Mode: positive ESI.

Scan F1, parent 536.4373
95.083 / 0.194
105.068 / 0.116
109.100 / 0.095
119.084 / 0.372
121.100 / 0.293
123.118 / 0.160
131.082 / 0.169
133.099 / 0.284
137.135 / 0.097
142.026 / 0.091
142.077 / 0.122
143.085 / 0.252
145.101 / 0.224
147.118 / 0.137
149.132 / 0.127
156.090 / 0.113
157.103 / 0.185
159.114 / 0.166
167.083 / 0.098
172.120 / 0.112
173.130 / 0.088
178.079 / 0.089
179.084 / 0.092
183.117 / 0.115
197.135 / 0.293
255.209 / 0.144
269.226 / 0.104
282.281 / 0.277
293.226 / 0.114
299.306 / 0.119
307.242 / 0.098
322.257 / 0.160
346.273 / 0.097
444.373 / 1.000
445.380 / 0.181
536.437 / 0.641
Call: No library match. No formula scored well. Low-mass fragments fit 149.132 C11H17+, 145.101 C11H13+, 143.085 C11H11+, 121.100 C9H13+, 119.084 C9H11+. tR 10.0 min.

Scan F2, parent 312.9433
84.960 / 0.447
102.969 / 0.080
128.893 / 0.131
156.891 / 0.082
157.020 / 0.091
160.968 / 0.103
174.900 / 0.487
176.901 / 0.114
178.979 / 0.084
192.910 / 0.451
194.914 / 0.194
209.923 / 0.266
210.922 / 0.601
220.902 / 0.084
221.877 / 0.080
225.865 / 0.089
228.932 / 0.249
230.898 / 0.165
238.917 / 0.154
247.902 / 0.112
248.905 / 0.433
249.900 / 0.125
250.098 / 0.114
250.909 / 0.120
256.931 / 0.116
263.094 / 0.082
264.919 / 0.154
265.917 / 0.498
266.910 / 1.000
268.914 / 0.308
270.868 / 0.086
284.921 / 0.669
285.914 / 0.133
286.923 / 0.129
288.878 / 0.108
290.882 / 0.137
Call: Reads as inorganic or metal-containing ion. (p = 0.80). tR 10.3 min.

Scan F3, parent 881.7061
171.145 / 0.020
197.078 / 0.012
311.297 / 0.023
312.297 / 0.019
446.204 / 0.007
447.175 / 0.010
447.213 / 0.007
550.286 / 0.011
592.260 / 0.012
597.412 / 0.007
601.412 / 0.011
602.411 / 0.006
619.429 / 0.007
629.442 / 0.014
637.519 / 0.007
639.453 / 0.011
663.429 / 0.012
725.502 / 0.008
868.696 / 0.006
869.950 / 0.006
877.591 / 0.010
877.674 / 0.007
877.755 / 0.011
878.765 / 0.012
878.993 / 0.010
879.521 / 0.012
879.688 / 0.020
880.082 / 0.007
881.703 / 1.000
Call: Best ion formula, uncertain: C48H98NO12+. What was isolated is the M+1 isotope of that ion. tR 9.9 min.

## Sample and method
Species: Homo sapiens
Acquired on: maXis
Material: feces (swab extract)
Extract: 90% ethanol-water
Project: AMG Veg 500 09222016
